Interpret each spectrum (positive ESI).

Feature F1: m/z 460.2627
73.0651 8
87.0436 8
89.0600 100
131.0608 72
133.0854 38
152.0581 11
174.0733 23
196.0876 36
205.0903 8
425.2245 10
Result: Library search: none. No formula scored well. Elutes at 715 s.

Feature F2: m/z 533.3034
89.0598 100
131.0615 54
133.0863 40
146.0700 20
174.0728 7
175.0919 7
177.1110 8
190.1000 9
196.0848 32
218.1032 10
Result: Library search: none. No formula scored well. Elutes at 738 s.

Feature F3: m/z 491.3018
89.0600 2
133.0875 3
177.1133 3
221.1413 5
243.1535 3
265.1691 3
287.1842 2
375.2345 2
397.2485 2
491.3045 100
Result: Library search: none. No formula scored well. Elutes at 735 s.

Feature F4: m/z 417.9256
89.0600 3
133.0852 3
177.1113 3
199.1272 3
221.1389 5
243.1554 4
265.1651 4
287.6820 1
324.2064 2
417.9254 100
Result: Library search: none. No formula scored well. Elutes at 709 s.

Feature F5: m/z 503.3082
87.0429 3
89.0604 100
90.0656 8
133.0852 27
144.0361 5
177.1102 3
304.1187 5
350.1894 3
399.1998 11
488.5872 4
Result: Ion formula probably C22H47O12+. This spectrum alone may not be enough to confirm it. Elutes at 720 s.
Structure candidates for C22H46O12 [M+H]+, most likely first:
undecaethylene glycol, OCCOCCOCCOCCOCCOCCOCCOCCOCCOCCOCCO: 0.45
not listed: 0.55
Fragment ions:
89.0604 = C4H9O2+
133.0852 = C6H13O3+

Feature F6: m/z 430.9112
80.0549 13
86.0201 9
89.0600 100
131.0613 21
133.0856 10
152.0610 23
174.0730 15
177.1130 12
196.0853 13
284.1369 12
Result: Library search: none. No formula scored well. Elutes at 705 s.

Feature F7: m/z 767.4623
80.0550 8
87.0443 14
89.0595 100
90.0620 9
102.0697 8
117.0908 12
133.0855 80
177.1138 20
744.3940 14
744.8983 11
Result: Likely HO-PEG17-OH, OCCOCCOCCOCCOCCOCCOCCOCCOCCOCCOCCOCCOCCOCCOCCOCCOCCO or a close isomer (C34H70O18, [M+H]+). Elutes at 732 s.
Structure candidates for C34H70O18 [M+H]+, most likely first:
HO-PEG17-OH, OCCOCCOCCOCCOCCOCCOCCOCCOCCOCCOCCOCCOCCOCCOCCOCCOCCO: 0.38
not listed: 0.62
Fragment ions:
87.0443 = C4H7O2+
89.0595 = C4H9O2+
117.0908 = C6H13O2+
133.0855 = C6H13O3+

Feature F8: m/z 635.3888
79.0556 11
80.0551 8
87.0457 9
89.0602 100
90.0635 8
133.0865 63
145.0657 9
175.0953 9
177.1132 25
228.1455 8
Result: Likely HO-PEG14-OH, OCCOCCOCCOCCOCCOCCOCCOCCOCCOCCOCCOCCOCCOCCO (C28H58O15, [M+H]+). Class: Organooxygen compounds. Elutes at 712 s.
Structure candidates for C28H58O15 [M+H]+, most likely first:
HO-PEG14-OH, OCCOCCOCCOCCOCCOCCOCCOCCOCCOCCOCCOCCOCCOCCO: 0.85
not listed: 0.15
Fragment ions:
89.0602 = C4H9O2+ (piece *CCOCCO)
133.0865 = C6H13O3+ (piece *CCOCCOCCO)
145.0657 = C10H9O+
177.1132 = C8H17O4+ (piece *CCOCCOCCOCCO)

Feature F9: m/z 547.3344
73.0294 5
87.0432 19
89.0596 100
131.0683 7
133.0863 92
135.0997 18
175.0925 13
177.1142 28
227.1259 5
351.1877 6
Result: Tentatively dodecaethylene glycol, OCCOCCOCCOCCOCCOCCOCCOCCOCCOCCOCCOCCO (C24H50O13, [M+H]+). Class: Organooxygen compounds. This scan alone may not settle the call. Elutes at 730 s.
Structure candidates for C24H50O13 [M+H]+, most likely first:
dodecaethylene glycol, OCCOCCOCCOCCOCCOCCOCCOCCOCCOCCOCCOCCO: 0.65
OCCOCCOCCOCCOCCOCCCCOCCOCCOCCOCCOCCOO: 0.03
not listed: 0.32
Fragment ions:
73.0294 = C3H5O2+
89.0596 = C4H9O2+
133.0863 = C6H13O3+

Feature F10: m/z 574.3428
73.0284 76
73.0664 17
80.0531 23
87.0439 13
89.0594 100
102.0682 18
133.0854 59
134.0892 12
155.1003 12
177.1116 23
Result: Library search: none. No formula scored well. Elutes at 708 s.

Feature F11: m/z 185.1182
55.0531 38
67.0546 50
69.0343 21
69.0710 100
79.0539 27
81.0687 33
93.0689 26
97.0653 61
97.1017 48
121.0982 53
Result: Ion formula C10H17O3+; adduct and structure open. This scan alone may not settle the call. Elutes at 706 s.

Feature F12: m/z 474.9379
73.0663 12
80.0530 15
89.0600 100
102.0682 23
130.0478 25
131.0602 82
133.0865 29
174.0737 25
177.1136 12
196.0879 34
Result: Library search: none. No formula scored well. Elutes at 721 s.

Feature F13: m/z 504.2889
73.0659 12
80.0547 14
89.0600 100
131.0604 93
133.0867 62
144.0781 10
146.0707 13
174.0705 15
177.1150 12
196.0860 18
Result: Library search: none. No formula scored well. Elutes at 730 s.

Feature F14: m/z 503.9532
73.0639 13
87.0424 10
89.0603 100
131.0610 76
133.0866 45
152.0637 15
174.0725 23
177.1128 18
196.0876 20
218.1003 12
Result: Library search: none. No formula scored well. Elutes at 730 s.

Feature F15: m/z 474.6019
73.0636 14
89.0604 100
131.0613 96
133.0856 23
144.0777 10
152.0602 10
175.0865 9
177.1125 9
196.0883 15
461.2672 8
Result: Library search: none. No formula scored well. Elutes at 721 s.

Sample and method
Species: Mus musculus
Instrument: 6545 Q-TOF LC/MS
Preparation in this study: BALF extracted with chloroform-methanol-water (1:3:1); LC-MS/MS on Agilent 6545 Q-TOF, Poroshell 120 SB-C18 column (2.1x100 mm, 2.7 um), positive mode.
Sample: health: ARDS model; extract: chloroform-methanol-water (1:3:1); latitude and longitude as deposited: 40.00 N, 83.02 W; treatment: sham (no EV treatment); material: bronchoalveolar lavage fluid
Data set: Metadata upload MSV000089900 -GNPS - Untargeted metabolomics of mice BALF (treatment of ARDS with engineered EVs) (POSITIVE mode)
